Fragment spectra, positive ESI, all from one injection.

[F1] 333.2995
57.0704 45 C4H9+
58.0738 2
69.0701 1
71.0859 43 C5H11+
72.0891 2
85.1013 25 C6H13+
86.1047 2
89.0598 100
90.0631 4
99.1170 2
105.0335 1
107.0703 5 C4H11O3+
113.1325 1
133.0859 17
134.0893 1
149.0598 7
151.0966 48 C6H15O4+
152.0999 3
Assignment: Tentatively 2-[2-(2-tridecoxyethoxy)ethoxy]ethanol, CCCCCCCCCCCCCOCCOCCOCCO or a related isomer (C19H40O4, [M+H]+). Likely class: Organooxygen compounds. Elutes at 4.8 min.
Ranked candidates for C19H40O4 [M+H]+: 2-[2-(2-tridecoxyethoxy)ethoxy]ethanol, CCCCCCCCCCCCCOCCOCCOCCO: 0.65; 2-[2-[2-(11-methyldodecoxy)ethoxy]ethoxy]ethanol, CC(C)CCCCCCCCCCOCCOCCOCCO: 0.04; other: 0.31

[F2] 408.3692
57.0704 64 C4H9+
59.0497 74 C3H7O+
69.0704 8 C5H9+
71.0859 51 C5H11+
73.0652 4 C4H9O+
81.0701 10 C6H9+
83.0857 7 C6H11+
85.1014 36 C6H13+
87.0442 5 C4H7O2+
89.0598 62
95.0855 8 C7H11+
97.1012 6 C7H13+
99.1168 4
103.0755 100 C5H11O2+
104.0788 5
109.1013 9 C8H13+
111.1168 5 C8H15+
133.0861 35
147.1016 18 C7H15O3+
156.1387 9 C9H18NO+
165.1124 4
177.1121 6
195.1231 14 C8H19O5+
209.1385 43 C9H21O5+
210.1420 4
367.1892 5
391.3440 18 C22H47O5+ (loss of NH3)
392.3452 5
Assignment: Tentatively 1-[2-[2-[2-(2-methoxyethoxy)ethoxy]ethoxy]ethoxy]tridecane, CCCCCCCCCCCCCOCCOCCOCCOCCOC or a related isomer (C22H46O5, [M+NH4]+). Likely class: Organooxygen compounds. Elutes at 5.2 min.
Ranked candidates for C22H46O5 [M+NH4]+: 1-[2-[2-[2-(2-methoxyethoxy)ethoxy]ethoxy]ethoxy]tridecane, CCCCCCCCCCCCCOCCOCCOCCOCCOC: 0.70; 2-[2-[2-(2-tetradecoxyethoxy)ethoxy]ethoxy]ethanol, CCCCCCCCCCCCCCOCCOCCOCCOCCO: 0.05; other: 0.25

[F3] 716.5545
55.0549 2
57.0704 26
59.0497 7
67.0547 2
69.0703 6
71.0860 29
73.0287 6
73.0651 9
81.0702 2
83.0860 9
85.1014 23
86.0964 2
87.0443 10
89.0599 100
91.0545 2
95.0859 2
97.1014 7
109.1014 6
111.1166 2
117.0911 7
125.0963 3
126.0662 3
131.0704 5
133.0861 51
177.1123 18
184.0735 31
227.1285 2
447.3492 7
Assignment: By mass alone: 109.1014 C8H13+, 97.1014 C7H13+, 89.0599 C4H9O2+, 87.0443 C4H7O2+, 85.1014 C6H13+, 83.0860 C6H11+, 73.0651 C4H9O+, 73.0287 C3H5O2+, 71.0860 C5H11+, 69.0703 C5H9+, 59.0497 C3H7O+, 57.0704 C4H9+. Commonly read as 89.0599 (polyethylene glycol unit), though other structures fit. Elutes at 5.1 min.

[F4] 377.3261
57.0704 43 C4H9+
58.0737 2
69.0702 3
71.0859 42 C5H11+
72.0893 2
73.0650 2
83.0858 2
85.1013 28 C6H13+
86.1048 1
89.0598 100
90.0631 4
97.1012 2
99.1169 3
107.0704 6 C4H11O3+
111.1170 1
113.1324 2
127.1483 1
133.0859 40
134.0891 2
151.0966 6 C6H15O4+
177.1123 8
195.1227 33 C8H19O5+
196.1265 2
377.3268 5 C21H45O5+ (precursor)
Assignment: Tentatively 2-[2-[2-(2-tridecoxyethoxy)ethoxy]ethoxy]ethanol, CCCCCCCCCCCCCOCCOCCOCCOCCO or a related isomer (C21H44O5, [M+H]+). Likely class: Organooxygen compounds. Elutes at 4.8 min.
Ranked candidates for C21H44O5 [M+H]+: 2-[2-[2-(2-tridecoxyethoxy)ethoxy]ethoxy]ethanol, CCCCCCCCCCCCCOCCOCCOCCOCCO: 0.58; other: 0.42

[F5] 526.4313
57.0704 33 C4H9+
69.0702 2
71.0859 34 C5H11+
72.0891 2
73.0651 5 C4H9O+
83.0858 2
85.1013 23 C6H13+
87.0442 4
89.0598 100
90.0630 4
97.1013 3
99.1168 4
111.1169 3
113.1324 3
117.0911 4 C6H13O2+
127.1482 2
133.0860 60
134.0893 4
177.1122 17
183.2110 3
221.1387 4
239.1492 2
271.2628 2
283.1751 2
315.2894 3
327.2012 11 C14H31O8+
509.4050 7 C27H57O8+ (loss of NH3)
510.4098 2
Assignment: Tentatively CCCCCCCCCCCCCOCCOCCOCCOCCOCCOCCOCCO or a related isomer (C27H56O8, [M+NH4]+). Likely class: Organooxygen compounds. Elutes at 4.8 min.
Ranked candidates for C27H56O8 [M+NH4]+: CCCCCCCCCCCCCOCCOCCOCCOCCOCCOCCOCCO: 0.69; CC(C)CCCCCCCCCCOCCOCCOCCOCCOCCOCCOCCO: 0.04; other: 0.27

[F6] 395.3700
57.0704 56 C4H9+
67.0546 17 C5H7+
69.0703 31 C5H9+
71.0859 46 C5H11+
81.0701 81 C6H9+
83.0858 26 C6H11+
85.1014 32 C6H13+
89.0598 45
93.0701 20 C7H9+
95.0856 54 C7H11+
97.1013 26 C7H13+
105.0699 24 C8H9+
107.0856 25 C8H11+
109.1012 30 C8H13+
119.0856 17 C9H11+
121.1011 19 C9H13+
123.1169 19 C9H15+
131.0859 17 C10H11+
133.0864 22
133.1012 45 C10H13+
145.1013 69 C11H13+
147.1171 35 C11H15+
157.1016 17 C12H13+
159.1171 69 C12H15+
161.1329 18 C12H17+
173.1328 20 C13H17+
195.1229 25
395.3681 100 C29H47+ (precursor)
Assignment: Ion C29H47+, likely [M+H-2H2O]+ of C29H50O2; structure open. Likely class: Steroids and steroid derivatives. Elutes at 5.1 min.

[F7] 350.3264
57.0704 39 C4H9+
58.0737 2
71.0859 39 C5H11+
72.0892 2
85.1013 26 C6H13+
86.1048 2
89.0598 95
90.0631 4
99.1169 3
107.0703 5 C4H11O3+
113.1324 2
133.0859 21
134.0895 1
151.0966 100 C6H15O4+
152.1000 7
183.2109 1
333.2997 11 C19H41O4+ (loss of NH3)
334.3030 2
Assignment: Tentatively 2-[2-(2-tridecoxyethoxy)ethoxy]ethanol, CCCCCCCCCCCCCOCCOCCOCCO or a related isomer (C19H40O4, [M+NH4]+). Likely class: Organooxygen compounds. Elutes at 4.8 min.
Ranked candidates for C19H40O4 [M+NH4]+: 2-[2-(2-tridecoxyethoxy)ethoxy]ethanol, CCCCCCCCCCCCCOCCOCCOCCO: 0.59; 2-[2-[2-(11-methyldodecoxy)ethoxy]ethoxy]ethanol, CC(C)CCCCCCCCCCOCCOCCOCCO: 0.07; other: 0.34

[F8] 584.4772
57.0704 44 C4H9+
59.0496 3
69.0702 5 C5H9+
71.0858 48 C5H11+
73.0651 6 C4H9O+
83.0857 5 C6H11+
85.1013 33 C6H13+
87.0441 11 C4H7O2+
89.0598 100 C4H9O2+
90.0630 4
97.1012 3
99.1168 5 C7H15+
103.0390 28 C4H7O3+
103.0753 4 C5H11O2+
111.1167 3
113.1324 4
117.0909 6 C6H13O2+
127.1479 3
131.0701 4 C6H11O3+
133.0859 65 C6H13O3+
134.0892 3
147.0650 3
175.0963 2
177.1122 19 C8H17O4+
221.1385 4
371.2275 6 C16H35O9+
447.3463 3
567.4482 4 C30H63O9+ (loss of NH3)
Assignment: Tentatively CCCCCCCCCCCCCCOCCOCCOCCOCCOCCOCCOCCOCCO or a related isomer (C30H62O9, [M+NH4]+). Likely class: Organooxygen compounds. Elutes at 4.8 min.
Ranked candidates for C30H62O9 [M+NH4]+: CCCCCCCCCCCCCCOCCOCCOCCOCCOCCOCCOCCOCCO: 0.51; other: 0.49

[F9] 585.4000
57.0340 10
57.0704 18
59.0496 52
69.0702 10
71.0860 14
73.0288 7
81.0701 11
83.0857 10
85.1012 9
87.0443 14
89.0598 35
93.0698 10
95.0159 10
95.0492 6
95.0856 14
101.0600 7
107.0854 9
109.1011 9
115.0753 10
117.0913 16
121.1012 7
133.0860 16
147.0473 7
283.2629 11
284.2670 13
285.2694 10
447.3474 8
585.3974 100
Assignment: Tentative formulas, best first: C32H57O9+ (score 0.58, explains 87%). If right, neutral C32H56O9, [M+H]+. If C32H57O9+: fragment formulas: 447.3474 C28H47O4+, 283.2629 C18H35O2+, 121.1012 C9H13+, 117.0913 C6H13O2+, 115.0753 C6H11O2+, 109.1011 C8H13+, 107.0854 C8H11+, 101.0600 C5H9O2+, 95.0856 C7H11+, 95.0492 C6H7O+, 93.0698 C7H9+, 87.0443 C4H7O2+, 85.1012 C6H13+, 83.0857 C6H11+, 81.0701 C6H9+, 73.0288 C3H5O2+, 71.0860 C5H11+, 69.0702 C5H9+, 59.0496 C3H7O+, 57.0704 C4H9+, 57.0340 C3H5O+. Elutes at 5.2 min.

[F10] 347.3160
57.0705 53 C4H9+
58.0737 1
59.0494 1
69.0702 1
71.0859 48 C5H11+
72.0892 1
83.0858 4 C6H11+
84.0809 1
85.1014 29 C6H13+
86.1049 2
87.0443 18 C4H7O2+
89.0599 100
90.0632 2
95.0857 2
97.1011 2
99.1171 1
105.0330 1
107.0703 7 C4H11O3+
121.1020 1
131.0704 17 C6H11O3+
133.0862 14
151.0967 42 C6H15O4+
152.1000 2
298.2022 1
329.7495 1
Assignment: [M+H]+ of C20H42O4; probably 2-[2-(2-tetradecoxyethoxy)ethoxy]ethanol, CCCCCCCCCCCCCCOCCOCCOCCO or a near isomer. Likely class: Organooxygen compounds. Elutes at 5.0 min.
Ranked candidates for C20H42O4 [M+H]+: 2-[2-(2-tetradecoxyethoxy)ethoxy]ethanol, CCCCCCCCCCCCCCOCCOCCOCCO: 0.70; other: 0.30

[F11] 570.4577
57.0704 29 C4H9+
69.0703 3
71.0859 30 C5H11+
73.0651 5 C4H9O+
83.0857 2
85.1013 21 C6H13+
87.0442 5 C4H7O2+
89.0598 100 C4H9O2+
90.0631 4
97.1012 2
99.1169 4
111.1169 2
113.1325 3
117.0911 5 C6H13O2+
127.1480 2
131.0703 2
133.0859 57 C6H13O3+
134.0893 3
177.1122 18 C8H17O4+
183.2108 4
221.1387 4
271.2630 2
283.1748 2
315.2885 2
327.2018 2
371.2278 7 C16H35O9+
447.3456 2
553.4313 3
Assignment: Tentatively CCCCCCCCCCCCCOCCOCCOCCOCCOCCOCCOCCOCCO or a related isomer (C29H60O9, [M+NH4]+). Likely class: Organooxygen compounds. Elutes at 4.8 min.
Ranked candidates for C29H60O9 [M+NH4]+: CCCCCCCCCCCCCOCCOCCOCCOCCOCCOCCOCCOCCO: 0.41; CC(C)CCCCCCCCCCOCCOCCOCCOCCOCCOCCOCCOCCO: 0.10; other: 0.49

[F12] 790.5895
57.0704 30 C4H9+
69.0703 3
71.0859 30 C5H11+
72.0892 1
73.0651 8 C4H9O+
83.0858 2
85.1014 19 C6H13+
87.0442 13 C4H7O2+
89.0598 100 C4H9O2+
90.0631 3
97.1013 3
99.1169 3
111.1170 3
113.1326 2
117.0911 9 C6H13O2+
125.1326 1
127.1483 2
131.0704 4
133.0860 52 C6H13O3+
134.0892 3
161.1171 2
175.0966 2
177.1123 14 C8H17O4+
183.2107 3
221.1386 3
271.2633 2
315.2895 2
447.3471 2
Assignment: Ion C39H84NO14+, likely [M+NH4]+ of C39H80O14; structure open. Likely class: Organooxygen compounds. Elutes at 4.7 min.
Ranked candidates for C39H80O14 [M+NH4]+: CCCCCCCCCCCCCOCCOCCOCCOCCOCCOCCOCCOCCOCCOCCOCCOCCOCCO: 0.26; CC(C)CCCCCCCCCCOCCOCCOCCOCCOCCOCCOCCOCCOCCOCCOCCOCCOCCO: 0.05; other: 0.69

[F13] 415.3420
55.0548 9 C4H7+
57.0340 87 C3H5O+
57.0704 30 C4H9+
60.0449 10
67.0546 16 C5H7+
69.0703 24 C5H9+
71.0859 27 C5H11+
75.0444 100 C3H7O2+
81.0701 49 C6H9+
83.0858 38 C6H11+
85.0650 5 C5H9O+
85.1014 15 C6H13+
87.0442 5 C4H7O2+
95.0857 66 C7H11+
96.0889 5
97.1013 48 C7H13+
106.0499 19
109.1013 51 C8H13+
110.1047 5
111.1170 23 C8H15+
119.0856 6 C9H11+
123.1169 26 C9H15+
131.0704 37 C6H11O3+
137.1326 11 C10H17+
151.1483 6 C11H19+
249.2587 6 C18H33+
341.3049 5 C21H41O3+ (loss of C3H6O2)
415.3371 18
Assignment: Ion C24H47O5+, likely [M+H]+ of C24H46O5; structure open. Likely class: Glycerolipids. Elutes at 5.2 min.
Ranked candidates for C24H48O6 [M+H-H2O]+: 3-(2,3-Dihydroxypropoxy)-2-hydroxypropyl stearate, CCCCCCCCCCCCCCCCCC(=O)OCC(O)COCC(O)CO: 0.11; [2-(2,3-dihydroxypropoxy)-3-hydroxypropyl] octadecanoate, CCCCCCCCCCCCCCCCCC(=O)OCC(CO)OCC(O)CO: 0.03; other: 0.86

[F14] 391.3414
57.0704 49 C4H9+
58.0738 1
69.0703 4
71.0859 57 C5H11+
72.0894 3
73.0286 2
73.0652 1
81.0701 3
83.0857 3
85.1014 28 C6H13+
87.0442 19 C4H7O2+
89.0599 91
90.0631 4
97.1013 4 C7H13+
99.1171 2
107.0703 8 C4H11O3+
113.1325 1
131.0704 3
133.0860 41
149.0235 100
150.0268 6
151.0964 7 C6H15O4+
167.0341 9
175.0968 9 C8H15O4+
177.1123 6
195.1229 29 C8H19O5+
196.1264 3
391.3387 6 C22H47O5+ (precursor)
Assignment: Ion C22H47O5+, likely [M+H]+ of C22H46O5; structure open. Likely class: Organooxygen compounds. Elutes at 5.0 min.
Ranked candidates for C22H46O5 [M+H]+: 2-[2-[2-(2-tetradecoxyethoxy)ethoxy]ethoxy]ethanol, CCCCCCCCCCCCCCOCCOCCOCCOCCO: 0.46; other: 0.54

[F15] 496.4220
57.0704 30 C4H9+
59.0497 9 C3H7O+
69.0703 4
71.0859 31 C5H11+
73.0652 6 C4H9O+
81.0701 3
83.0858 4 C6H11+
85.1014 21 C6H13+
87.0443 3
89.0599 100
90.0631 4
95.0856 3
97.1013 4 C7H13+
99.1168 3
103.0755 10 C5H11O2+
107.0704 2
111.1170 2
117.0910 3
133.0861 47
134.0895 3
147.1016 4
177.1124 13
239.1490 2
283.1750 13 C12H27O7+
285.2784 3
447.3471 4
479.3948 9 C26H55O7+ (loss of NH3)
480.3987 3
Assignment: Tentatively 3,6,9,12,15,18-Hexaoxadotriacontan-1-ol, CCCCCCCCCCCCCCOCCOCCOCCOCCOCCOCCO or a related isomer (C26H54O7, [M+NH4]+). Likely class: Organooxygen compounds. Elutes at 5.1 min.
Ranked candidates for C26H54O7 [M+NH4]+: 3,6,9,12,15,18-Hexaoxadotriacontan-1-ol, CCCCCCCCCCCCCCOCCOCCOCCOCCOCCOCCO: 0.57; other: 0.43

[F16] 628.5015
57.0704 45 C4H9+
59.0497 30 C3H7O+
67.0547 11 C5H7+
69.0703 15 C5H9+
71.0859 45 C5H11+
73.0651 13 C4H9O+
81.0700 20 C6H9+
83.0857 11 C6H11+
85.1013 23 C6H13+
87.0442 19 C4H7O2+
89.0599 100 C4H9O2+
93.0700 11 C7H9+
95.0856 19 C7H11+
97.1013 13 C7H13+
103.0754 24 C5H11O2+
107.0858 10 C8H11+
109.1015 18 C8H13+
119.0856 12 C9H11+
121.1012 10 C9H13+
133.0860 48 C6H13O3+
133.1015 10 C10H13+
147.1017 10 C7H15O3+
149.0599 15 C9H9O2+
177.1131 13 C8H17O4+
264.9994 9
277.2162 10 C18H29O2+
279.2320 10 C18H31O2+
447.3462 11
Assignment: Ion C32H70NO10+, likely [M+NH4]+ of C32H66O10; structure open. Elutes at 5.1 min.
Ranked candidates for C32H66O10 [M+NH4]+: CCCCCCCCCCCCCCOCCOCCOCCOCCOCCOCCOCCOCCOCCO: 0.38; CCCCCCCCCCCCOCC(CC)OCCOCCOCCOCCOCCOCCOCCOCCO: 0.07; CCCCCCCCCCCCOCCCCOCCOCCOCCOCCOCCOCCOCCOCCO: 0.03; other: 0.52

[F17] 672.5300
57.0704 41 C4H9+
59.0496 3
69.0703 5 C5H9+
71.0859 48 C5H11+
73.0651 8 C4H9O+
83.0857 4 C6H11+
85.1013 33 C6H13+
87.0442 15 C4H7O2+
89.0598 100 C4H9O2+
90.0631 3
97.1013 3
99.1169 5 C7H15+
103.0390 24 C4H7O3+
103.0754 2
107.0702 2
111.1170 3
113.1325 3
117.0910 8 C6H13O2+
125.1326 2
127.1482 2
131.0703 5 C6H11O3+
133.0860 63 C6H13O3+
134.0894 3
147.0652 3
175.0967 2
177.1122 17 C8H17O4+
221.1385 3
447.3472 5
Assignment: Tentatively CCCCCCCCCCCCCCOCCOCCOCCOCCOCCOCCOCCOCCOCCOCCO or a related isomer (C34H70O11, [M+NH4]+). Likely class: Organooxygen compounds. Elutes at 4.7 min.
Ranked candidates for C34H70O11 [M+NH4]+: CCCCCCCCCCCCCCOCCOCCOCCOCCOCCOCCOCCOCCOCCOCCO: 0.59; other: 0.41

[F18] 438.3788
57.0704 27 C4H9+
69.0703 2
71.0859 29 C5H11+
72.0892 1
73.0651 3
83.0857 2
85.1013 19 C6H13+
87.0442 2
89.0598 100
90.0631 4
97.1013 2
99.1170 3
107.0701 1
111.1168 1
113.1326 2
117.0910 1
127.1481 1
133.0859 60
134.0893 3
151.0965 5 C6H15O4+
177.1122 10
183.2106 2
195.1227 4
239.1490 35 C10H23O6+
240.1525 4
271.2626 2
421.3525 14 C23H49O6+ (loss of NH3)
422.3559 4
Assignment: Ion C23H52NO6+, likely [M+NH4]+ of C23H48O6; structure open. Likely class: Organooxygen compounds. Elutes at 4.8 min.
Ranked candidates for C23H48O6 [M+NH4]+: 2-[2-[2-[2-(2-tridecoxyethoxy)ethoxy]ethoxy]ethoxy]ethanol, CCCCCCCCCCCCCOCCOCCOCCOCCOCCO: 0.30; CCCCCCCCCCCC(C)OCCOCCOCCOCCOCCO (in silico): 0.07; other: 0.63

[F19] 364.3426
57.0704 33 C4H9+
58.0738 2
69.0703 2
71.0859 36 C5H11+
72.0892 2
73.0287 2
81.0701 1
83.0858 2
85.1014 25 C6H13+
86.1046 1
89.0598 100
90.0632 4
97.1013 1
99.1168 2
107.0703 6 C4H11O3+
113.1324 1
133.0860 23
134.0896 2
141.1640 1
151.0966 97 C6H15O4+
152.1001 6
197.2260 1
347.3161 11 C20H43O4+ (loss of NH3)
348.3200 3
Assignment: [M+NH4]+ of C20H42O4; probably 2-[2-(2-tetradecoxyethoxy)ethoxy]ethanol, CCCCCCCCCCCCCCOCCOCCOCCO or a near isomer. Likely class: Organooxygen compounds. Elutes at 5.0 min.
Ranked candidates for C20H42O4 [M+NH4]+: 2-[2-(2-tetradecoxyethoxy)ethoxy]ethanol, CCCCCCCCCCCCCCOCCOCCOCCO: 0.70; other: 0.30

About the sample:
Sample origin: Homo sapiens
Mass spectrometer: Q Exactive
Method: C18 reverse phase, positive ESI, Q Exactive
Material: feces
Extract: ethanol-water (9:1)
Repository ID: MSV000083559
